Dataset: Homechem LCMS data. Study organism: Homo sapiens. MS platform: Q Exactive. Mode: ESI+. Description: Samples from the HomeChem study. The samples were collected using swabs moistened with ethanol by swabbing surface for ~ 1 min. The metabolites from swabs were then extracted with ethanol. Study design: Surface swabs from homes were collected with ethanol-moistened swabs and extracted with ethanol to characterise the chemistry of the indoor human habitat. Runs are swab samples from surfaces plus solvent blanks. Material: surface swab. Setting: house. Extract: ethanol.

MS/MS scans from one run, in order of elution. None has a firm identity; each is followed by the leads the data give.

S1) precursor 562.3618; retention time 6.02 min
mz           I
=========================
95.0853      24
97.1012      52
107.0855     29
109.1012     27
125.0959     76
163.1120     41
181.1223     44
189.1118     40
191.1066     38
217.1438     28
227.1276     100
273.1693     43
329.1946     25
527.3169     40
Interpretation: C25H56NO10S+; most likely C25H52O10S as [M+NH4]+. No structure assigned. This scan alone may not settle the call. (p = 0.86).
Possible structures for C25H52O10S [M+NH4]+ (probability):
CCCCCCCCCCCCCOCCOCCOCCOCCOCCOCCOS(=O)(=O)O: 0.38
other: 0.62
Annotated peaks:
273.1693 C14H25O5+
227.1276 C12H19O4+
217.1438 C11H21O4+
191.1066 C12H15O2+
189.1118 C9H17O4+
181.1223 C11H17O2+
163.1120 C11H15O+
109.1012 C8H13+
107.0855 C8H11+
97.1012 C7H13+
95.0853 C7H11+

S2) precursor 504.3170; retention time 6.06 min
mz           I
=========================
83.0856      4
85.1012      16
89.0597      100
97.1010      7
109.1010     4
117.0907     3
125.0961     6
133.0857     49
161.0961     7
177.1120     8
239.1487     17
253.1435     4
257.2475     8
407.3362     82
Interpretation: Likely C12-alkyl-5-ethoxy-sulfate, CCCCCCCCCCCCOCCOCCOCCOCCOCCOS(=O)(=O)O or a close isomer (C22H46O9S, [M+NH4]+). Likely class: Organic sulfuric acids and derivatives. (p = 0.73).
Possible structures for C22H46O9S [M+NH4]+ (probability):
C12-alkyl-5-ethoxy-sulfate, CCCCCCCCCCCCOCCOCCOCCOCCOCCOS(=O)(=O)O: 0.73
other: 0.27
Annotated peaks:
407.3362 C22H47O6+ (loss of H3NO3S)
257.2475 C16H33O2+
239.1487 C10H23O6+
177.1120 C8H17O4+
161.0961 C11H13O+
133.0857 C6H13O3+
97.1010 C7H13+
89.0597 C4H9O2+
85.1012 C6H13+
83.0856 C6H11+

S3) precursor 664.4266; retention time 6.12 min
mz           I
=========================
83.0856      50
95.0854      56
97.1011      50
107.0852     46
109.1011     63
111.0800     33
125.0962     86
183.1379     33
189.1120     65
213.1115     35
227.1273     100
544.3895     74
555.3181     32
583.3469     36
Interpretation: Tentative composition C30H66NO12S+. This scan alone may not settle the call. (p = 0.57).
Possible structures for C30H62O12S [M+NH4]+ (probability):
CCCCCCCCCCCCCCOCCOCCOCCOCCOCCOCCOCCOCCOS(=O)(=O)O: 0.36
other: 0.64
Annotated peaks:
227.1273 C12H19O4+
213.1115 C11H17O4+
189.1120 C9H17O4+
183.1379 C11H19O2+
111.0800 C7H11O+
109.1011 C8H13+
107.0852 C8H11+
97.1011 C7H13+
95.0854 C7H11+
83.0856 C6H11+

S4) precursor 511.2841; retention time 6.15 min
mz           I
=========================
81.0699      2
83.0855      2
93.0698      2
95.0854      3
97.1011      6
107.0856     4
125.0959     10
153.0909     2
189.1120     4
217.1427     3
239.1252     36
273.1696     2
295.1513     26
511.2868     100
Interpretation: Small ions: 107.0856 C8H11+, 97.1011 C7H13+, 95.0854 C7H11+, 93.0698 C7H9+, 83.0855 C6H11+, 81.0699 C6H9+. Formula: undetermined. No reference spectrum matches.

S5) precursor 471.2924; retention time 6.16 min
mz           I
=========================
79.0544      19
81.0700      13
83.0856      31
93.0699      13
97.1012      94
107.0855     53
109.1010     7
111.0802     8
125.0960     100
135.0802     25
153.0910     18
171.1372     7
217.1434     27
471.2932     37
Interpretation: Small ions: 111.0802 C7H11O+, 109.1010 C8H13+, 107.0855 C8H11+, 97.1012 C7H13+, 93.0699 C7H9+, 83.0856 C6H11+, 81.0700 C6H9+, 79.0544 C6H7+. Formula: undetermined. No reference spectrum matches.

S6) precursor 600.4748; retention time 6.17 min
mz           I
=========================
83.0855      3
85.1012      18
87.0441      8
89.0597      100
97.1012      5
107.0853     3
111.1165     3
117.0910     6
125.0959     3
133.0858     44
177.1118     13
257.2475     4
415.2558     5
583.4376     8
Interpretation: Small ions: 133.0858 C6H13O3+, 117.0910 C6H13O2+, 89.0597 C4H9O2+, 87.0441 C4H7O2+, 85.1012 C6H13+. Formula: undetermined. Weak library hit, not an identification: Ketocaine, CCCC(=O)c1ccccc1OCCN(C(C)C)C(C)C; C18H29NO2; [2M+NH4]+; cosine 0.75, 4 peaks.

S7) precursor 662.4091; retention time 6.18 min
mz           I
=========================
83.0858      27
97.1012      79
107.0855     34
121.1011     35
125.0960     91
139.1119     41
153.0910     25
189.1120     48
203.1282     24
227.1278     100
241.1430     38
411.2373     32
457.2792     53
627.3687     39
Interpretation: Tentative composition C33H60NO12+.
Annotated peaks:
457.2792 C24H41O8+
411.2373 C22H35O7+
241.1430 C13H21O4+
227.1278 C12H19O4+
203.1282 C10H19O4+
189.1120 C9H17O4+
153.0910 C9H13O2+
139.1119 C9H15O+
107.0855 C8H11+
97.1012 C7H13+
83.0858 C6H11+

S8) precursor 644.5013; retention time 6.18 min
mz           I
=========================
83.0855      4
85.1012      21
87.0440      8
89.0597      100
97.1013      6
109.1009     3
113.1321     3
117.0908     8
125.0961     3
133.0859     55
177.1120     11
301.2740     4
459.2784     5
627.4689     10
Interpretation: Small ions: 133.0859 C6H13O3+, 117.0908 C6H13O2+, 97.1013 C7H13+, 89.0597 C4H9O2+, 87.0440 C4H7O2+, 85.1012 C6H13+. Formula: undetermined. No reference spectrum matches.
